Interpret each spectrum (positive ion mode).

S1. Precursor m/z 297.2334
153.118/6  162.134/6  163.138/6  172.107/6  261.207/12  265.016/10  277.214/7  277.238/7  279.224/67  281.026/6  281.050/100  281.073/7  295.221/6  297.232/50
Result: Tentative composition C18H31O3+. What was isolated is the M+2 isotope of that ion. RT = 16.5 min

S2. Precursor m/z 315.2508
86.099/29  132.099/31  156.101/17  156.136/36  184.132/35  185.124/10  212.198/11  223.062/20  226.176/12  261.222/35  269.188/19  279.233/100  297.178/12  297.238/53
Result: Tentative composition C18H35O4+. A better scan would help confirm this. RT = 16.2 min

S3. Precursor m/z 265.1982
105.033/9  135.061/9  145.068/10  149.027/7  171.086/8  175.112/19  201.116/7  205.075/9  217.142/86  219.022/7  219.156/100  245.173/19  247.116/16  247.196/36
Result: Losses from the precursor: C2H6O to 219.156. RT = 16.4 min

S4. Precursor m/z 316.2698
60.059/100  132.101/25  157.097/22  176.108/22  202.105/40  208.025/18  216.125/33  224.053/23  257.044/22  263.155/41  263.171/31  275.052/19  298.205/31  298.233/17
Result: Unknown. RT = 15.8 min

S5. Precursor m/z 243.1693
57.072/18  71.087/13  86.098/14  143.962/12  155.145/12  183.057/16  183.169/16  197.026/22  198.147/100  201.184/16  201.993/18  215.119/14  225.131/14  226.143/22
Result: Tentative composition C12H23N2O3+. RT = 16.2 min

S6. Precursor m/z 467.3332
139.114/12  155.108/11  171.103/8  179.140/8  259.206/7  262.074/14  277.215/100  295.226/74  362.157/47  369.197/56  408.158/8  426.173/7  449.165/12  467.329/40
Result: By mass alone: 155.108 C9H15O2+. RT = 16.5 min

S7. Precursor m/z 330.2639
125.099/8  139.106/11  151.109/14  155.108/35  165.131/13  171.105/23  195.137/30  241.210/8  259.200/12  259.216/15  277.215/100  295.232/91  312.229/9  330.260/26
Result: C18H36NO4+; most likely C18H35NO4 as [M+H]+. No structure assigned. RT = 16.4 min

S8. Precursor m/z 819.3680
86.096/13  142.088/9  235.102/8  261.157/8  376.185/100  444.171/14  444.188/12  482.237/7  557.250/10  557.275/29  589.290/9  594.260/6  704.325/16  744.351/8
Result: By mass alone: 142.088 C7H12NO2+, 86.096 C5H12N+. RT = 16.2 min

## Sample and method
Mass spectrometer: TripleTOF 5600
Preparation in this study: Cell-free supernatant lyophilized, extracted with cold acetone, resuspended in water:acetonitrile 95:5. Phenyl-Hexyl nanoLC, TripleTOF 5600+ ESI positive, data-dependent acquisition.
Treatment: 5.13 M NaCl
Material: culture medium
Method: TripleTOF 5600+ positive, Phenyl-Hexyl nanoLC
Run type: medium control
Data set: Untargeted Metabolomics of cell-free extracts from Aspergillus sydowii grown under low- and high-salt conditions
